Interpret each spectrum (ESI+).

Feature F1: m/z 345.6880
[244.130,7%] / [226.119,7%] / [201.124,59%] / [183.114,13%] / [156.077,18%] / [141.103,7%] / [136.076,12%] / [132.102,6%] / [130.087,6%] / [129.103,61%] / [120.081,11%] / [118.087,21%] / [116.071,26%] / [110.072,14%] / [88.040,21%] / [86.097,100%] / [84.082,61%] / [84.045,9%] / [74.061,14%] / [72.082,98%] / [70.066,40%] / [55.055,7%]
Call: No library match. No confident formula. Small ions: 136.076 C8H10NO+, 132.102 C6H14NO2+, 129.103 C6H13N2O+, 120.081 C8H10N+, 118.087 C5H12NO2+, 116.071 C5H10NO2+, 110.072 C5H8N3+, 88.040 C3H6NO2+, 86.097 C5H12N+, 84.082 C5H10N+, 84.045 C4H6NO+, 74.061 C3H8NO+, 72.082 C4H10N+, 70.066 C4H8N+, 55.055 C4H7+. Commonly read as 86.097 (leucine or isoleucine immonium), 84.082 (lysine or pipecolate immonium), 70.066 (proline immonium), though other structures fit. It comes off at 562 s.

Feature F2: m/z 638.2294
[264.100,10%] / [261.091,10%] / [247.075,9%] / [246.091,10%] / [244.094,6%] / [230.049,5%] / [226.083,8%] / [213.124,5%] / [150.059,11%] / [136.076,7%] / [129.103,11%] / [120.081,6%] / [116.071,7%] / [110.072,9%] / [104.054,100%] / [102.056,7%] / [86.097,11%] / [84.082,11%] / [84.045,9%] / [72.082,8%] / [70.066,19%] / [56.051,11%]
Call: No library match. No confident formula. Small ions: 136.076 C8H10NO+, 129.103 C6H13N2O+, 120.081 C8H10N+, 116.071 C5H10NO2+, 110.072 C5H8N3+, 102.056 C4H8NO2+, 86.097 C5H12N+, 84.082 C5H10N+, 84.045 C4H6NO+, 72.082 C4H10N+, 70.066 C4H8N+, 56.051 C3H6N+. Commonly read as 70.066 (proline immonium), though other structures fit. It comes off at 563 s.

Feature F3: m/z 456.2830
[230.114,26%] "C9H16N3O4+" / [227.176,18%] "C12H23N2O2+" / [213.088,21%] "C9H13N2O4+" / [212.104,16%] "C9H14N3O3+" / [199.181,31%] "C11H23N2O+" / [195.077,21%] "C9H11N2O3+" / [159.077,16%] "C6H11N2O3+" / [156.077,14%] "C6H10N3O2+" / [141.066,12%] "C6H9N2O2+" / [136.076,23%] "C8H10NO+" / [129.103,47%] "C6H13N2O+" / [120.081,61%] "C8H10N+" / [116.071,43%] "C5H10NO2+" / [110.072,35%] "C5H8N3+" / [102.056,13%] "C4H8NO2+" / [101.072,14%] "C4H9N2O+" / [86.097,100%] "C5H12N+" / [84.082,40%] "C5H10N+" / [84.045,18%] "C4H6NO+" / [74.061,25%] "C3H8NO+" / [72.082,35%] "C4H10N+" / [70.066,70%] "C4H8N+"
Call: Tentative composition C21H38N5O6+. It comes off at 563 s.

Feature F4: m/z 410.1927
[293.114,12%] "C14H17N2O5+" / [265.119,56%] "C13H17N2O4+" / [229.119,21%] "C10H17N2O4+" / [202.087,10%] "C12H12NO2+" / [201.124,10%] "C9H17N2O3+" / [183.114,10%] "C9H15N2O2+" / [156.077,14%] "C6H10N3O2+" / [143.118,15%] "C7H15N2O+" / [136.076,100%] "C8H10NO+" / [129.103,37%] "C6H13N2O+" / [120.081,15%] "C8H10N+" / [120.066,10%] "C4H10NO3+" / [116.071,27%] "C5H10NO2+" / [110.072,20%] "C5H8N3+" / [102.056,15%] "C4H8NO2+" / [88.040,11%] "C3H6NO2+" / [86.097,78%] "C5H12N+" / [84.082,34%] "C5H10N+" / [84.045,15%] "C4H6NO+" / [74.061,18%] "C3H8NO+" / [72.082,39%] "C4H10N+" / [70.066,64%] "C4H8N+"
Call: [M+H]+ of C19H27N3O7; a weak lead is Glu-Tyr-Val, CC(C)C(NC(=O)C(Cc1ccc(O)cc1)NC(=O)C(N)CCC(=O)O)C(=O)O or something close to it. It comes off at 564 s.
Candidates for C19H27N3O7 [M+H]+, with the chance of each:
- 0.14 Tyr-Glu-Val, CC(C)C(NC(=O)C(CCC(=O)O)NC(=O)C(N)Cc1ccc(O)cc1)C(=O)O
- 0.05 Glu-Tyr-Val, CC(C)C(NC(=O)C(Cc1ccc(O)cc1)NC(=O)C(N)CCC(=O)O)C(=O)O
- 0.81 other

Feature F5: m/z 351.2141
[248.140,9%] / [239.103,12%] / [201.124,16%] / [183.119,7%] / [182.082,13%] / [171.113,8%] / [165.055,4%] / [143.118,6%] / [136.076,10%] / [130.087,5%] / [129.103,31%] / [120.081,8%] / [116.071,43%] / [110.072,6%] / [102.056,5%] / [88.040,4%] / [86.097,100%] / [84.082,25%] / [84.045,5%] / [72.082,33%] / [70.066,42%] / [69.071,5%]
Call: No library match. Formula candidates: C15H31N2O7+ (score 0.14, explains 85%). Small ions: 120.081 C8H10N+, 116.071 C5H10NO2+, 110.072 C5H8N3+, 102.056 C4H8NO2+, 86.097 C5H12N+, 84.082 C5H10N+, 84.045 C4H6NO+, 72.082 C4H10N+, 70.066 C4H8N+. Commonly read as 86.097 (leucine or isoleucine immonium), 84.082 (lysine or pipecolate immonium), 70.066 (proline immonium), though other structures fit. It comes off at 564 s.

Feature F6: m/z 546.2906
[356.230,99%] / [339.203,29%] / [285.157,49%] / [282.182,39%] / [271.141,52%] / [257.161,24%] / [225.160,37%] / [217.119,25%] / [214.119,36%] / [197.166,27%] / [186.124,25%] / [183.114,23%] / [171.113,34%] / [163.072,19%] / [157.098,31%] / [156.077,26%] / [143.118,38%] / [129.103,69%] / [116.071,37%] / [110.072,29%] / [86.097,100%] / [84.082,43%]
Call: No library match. No confident formula. Small ions: 156.077 C6H10N3O2+, 129.103 C6H13N2O+, 116.071 C5H10NO2+, 110.072 C5H8N3+, 86.097 C5H12N+, 84.082 C5H10N+. Commonly read as 110.072 (histidine immonium), 86.097 (leucine or isoleucine immonium), 84.082 (lysine or pipecolate immonium), though other structures fit. It comes off at 564 s.

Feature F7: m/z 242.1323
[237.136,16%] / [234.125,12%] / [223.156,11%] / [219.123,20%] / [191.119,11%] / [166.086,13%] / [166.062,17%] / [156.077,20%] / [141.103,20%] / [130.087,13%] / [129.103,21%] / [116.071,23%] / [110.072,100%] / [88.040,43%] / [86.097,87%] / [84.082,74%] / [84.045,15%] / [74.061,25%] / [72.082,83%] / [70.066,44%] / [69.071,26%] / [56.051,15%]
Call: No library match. Formula candidates: C11H20N3OS+ (score 0.15, explains 64%). Small ions: 129.103 C6H13N2O+, 110.072 C5H8N3+, 86.097 C5H12N+, 84.082 C5H10N+, 84.045 C4H6NO+, 74.061 C3H8NO+, 72.082 C4H10N+, 70.066 C4H8N+, 69.071 C5H9+, 56.051 C3H6N+. Commonly read as 110.072 (histidine immonium), 86.097 (leucine or isoleucine immonium), 84.082 (lysine or pipecolate immonium), though other structures fit. It comes off at 564 s.

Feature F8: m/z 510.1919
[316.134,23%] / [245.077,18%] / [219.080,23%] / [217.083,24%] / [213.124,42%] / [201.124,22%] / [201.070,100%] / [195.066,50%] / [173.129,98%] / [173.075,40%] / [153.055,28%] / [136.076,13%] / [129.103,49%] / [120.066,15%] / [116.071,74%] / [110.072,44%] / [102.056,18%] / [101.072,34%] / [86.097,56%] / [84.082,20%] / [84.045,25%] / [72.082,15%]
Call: C22H29N4O10+; most likely C22H28N4O10 as [M+H]+. No structure assigned. What was isolated is the M+1 isotope of that ion. It comes off at 564 s.

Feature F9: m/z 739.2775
[507.190,19%] / [489.179,33%] / [375.134,31%] / [357.124,25%] / [317.147,20%] / [299.136,27%] / [290.082,43%] / [267.084,20%] / [258.109,100%] "C10H16N3O5+" / [240.099,24%] "C10H14N3O4+" / [233.096,23%] / [218.060,21%] / [216.099,30%] "C8H14N3O4+" / [203.103,55%] "C8H15N2O4+" / [185.093,54%] / [175.108,33%] "C7H15N2O3+" / [161.039,24%] / [157.098,21%] "C7H13N2O2+" / [87.056,45%] "C3H7N2O+" / [86.097,25%] "C5H12N+" / [84.045,22%] "C4H6NO+" / [74.061,71%] "C3H8NO+"
Call: C27H47N8O12S2+; most likely C27H46N8O12S2 as [M+H]+. No structure assigned. It comes off at 565 s.

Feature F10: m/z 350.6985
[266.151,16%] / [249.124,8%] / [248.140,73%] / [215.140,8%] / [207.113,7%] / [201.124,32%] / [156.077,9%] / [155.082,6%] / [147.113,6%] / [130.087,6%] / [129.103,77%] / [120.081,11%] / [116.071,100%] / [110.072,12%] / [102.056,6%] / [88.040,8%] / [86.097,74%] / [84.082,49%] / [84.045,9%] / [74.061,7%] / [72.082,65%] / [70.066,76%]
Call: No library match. No confident formula. Small ions: 147.113 C6H15N2O2+, 130.087 C6H12NO2+, 120.081 C8H10N+, 116.071 C5H10NO2+, 110.072 C5H8N3+, 102.056 C4H8NO2+, 88.040 C3H6NO2+, 86.097 C5H12N+, 84.082 C5H10N+, 84.045 C4H6NO+, 74.061 C3H8NO+, 72.082 C4H10N+, 70.066 C4H8N+. Commonly read as 86.097 (leucine or isoleucine immonium), 84.082 (lysine or pipecolate immonium), 70.066 (proline immonium), though other structures fit. It comes off at 565 s.

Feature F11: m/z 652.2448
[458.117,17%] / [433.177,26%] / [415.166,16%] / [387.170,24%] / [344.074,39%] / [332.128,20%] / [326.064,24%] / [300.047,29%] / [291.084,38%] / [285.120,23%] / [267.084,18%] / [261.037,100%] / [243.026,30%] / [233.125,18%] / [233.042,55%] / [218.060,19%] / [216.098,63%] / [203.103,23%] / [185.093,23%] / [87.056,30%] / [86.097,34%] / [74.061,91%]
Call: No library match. No confident formula. Small ions: 87.056 C3H7N2O+, 86.097 C5H12N+, 74.061 C3H8NO+. It comes off at 566 s.

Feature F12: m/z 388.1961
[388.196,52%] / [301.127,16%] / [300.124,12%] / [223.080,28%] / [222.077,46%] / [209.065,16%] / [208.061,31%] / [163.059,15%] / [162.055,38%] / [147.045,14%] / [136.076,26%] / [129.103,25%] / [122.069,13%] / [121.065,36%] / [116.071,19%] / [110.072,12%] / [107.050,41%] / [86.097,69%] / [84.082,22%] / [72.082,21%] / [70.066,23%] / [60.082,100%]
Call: C21H27N2O5+; most likely C21H27N2O5 as [M]+. No structure assigned. What was isolated is the M+1 isotope of that ion. It comes off at 566 s.

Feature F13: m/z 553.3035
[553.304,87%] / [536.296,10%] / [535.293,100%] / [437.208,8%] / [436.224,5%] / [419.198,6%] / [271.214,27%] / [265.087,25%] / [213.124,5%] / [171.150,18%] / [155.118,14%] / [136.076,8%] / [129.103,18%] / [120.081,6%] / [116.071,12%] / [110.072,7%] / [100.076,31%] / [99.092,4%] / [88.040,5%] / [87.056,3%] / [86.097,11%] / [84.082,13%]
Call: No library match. Formula candidates: C30H41N4O6+ (score 0.43, explains 96%). Losses from the precursor: H2O to 535.293. Small ions: 120.081 C8H10N+, 116.071 C5H10NO2+, 110.072 C5H8N3+, 100.076 C5H10NO+, 88.040 C3H6NO2+, 86.097 C5H12N+, 84.082 C5H10N+. It comes off at 567 s.

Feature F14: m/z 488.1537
[442.149,10%] "C19H20N7O6+ (CH2O2 lost)" / [359.111,65%] "C15H15N6O5+" / [341.100,8%] / [331.116,100%] / [313.105,29%] / [272.125,8%] / [260.125,10%] / [242.114,23%] "C10H16N3O4+" / [224.104,7%] "C10H14N3O3+" / [201.124,7%] / [194.068,8%] / [171.113,11%] "C8H15N2O2+" / [159.077,7%] "C6H11N2O3+" / [129.103,20%] "C6H13N2O+" / [116.071,20%] "C5H10NO2+" / [110.072,7%] "C5H8N3+" / [86.097,62%] "C5H12N+" / [84.082,20%] "C5H10N+" / [84.045,8%] "C4H6NO+" / [74.061,13%] "C3H8NO+" / [72.082,34%] "C4H10N+" / [70.066,30%] "C4H8N+"
Call: Tentative composition C20H22N7O8+. It comes off at 568 s.

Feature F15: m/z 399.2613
[284.198,8%] "C14H26N3O3+" / [213.161,70%] "C11H21N2O2+" / [199.181,14%] "C11H23N2O+" / [187.108,96%] "C8H15N2O3+" / [185.166,57%] "C10H21N2O+" / [173.093,96%] "C7H13N2O3+" / [159.077,9%] "C6H11N2O3+" / [156.077,12%] "C6H10N3O2+" / [136.076,9%] "C8H10NO+" / [130.087,7%] "C6H12NO2+" / [129.103,34%] "C6H13N2O+" / [120.081,28%] "C8H10N+" / [116.071,89%] "C5H10NO2+" / [114.067,12%] "C4H8N3O+" / [110.072,19%] "C5H8N3+" / [102.056,9%] "C4H8NO2+" / [86.097,100%] "C5H12N+" / [84.082,29%] "C5H10N+" / [84.045,11%] "C4H6NO+" / [74.061,7%] "C3H8NO+" / [72.082,38%] "C4H10N+" / [70.066,76%] "C4H8N+"
Call: C19H35N4O5+; most likely C19H34N4O5 as [M+H]+. No structure assigned. Class: Polypeptides. It comes off at 568 s.
Candidates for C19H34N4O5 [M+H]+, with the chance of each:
- 0.06 CCC(C)C(N)C(=O)NC(C(=O)NC(C)C(=O)N1CCCC1C(=O)O)C(C)C (in silico)
- 0.06 CC(C)CC(N)C(=O)NC(C(=O)NC(C)C(=O)N1CCCC1C(=O)O)C(C)C (in silico)
- 0.88 other

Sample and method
Organism: Mus musculus
Instrument: Q-Exactive
Study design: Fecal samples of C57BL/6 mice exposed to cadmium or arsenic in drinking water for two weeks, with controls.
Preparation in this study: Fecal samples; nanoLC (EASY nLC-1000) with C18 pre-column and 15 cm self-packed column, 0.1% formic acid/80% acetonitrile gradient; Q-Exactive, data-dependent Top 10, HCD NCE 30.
This injection: time: 2 weeks exposure; material: feces; method: nanoLC Q-Exactive positive DDA; medium: drinking water; strain: C57BL/6
Data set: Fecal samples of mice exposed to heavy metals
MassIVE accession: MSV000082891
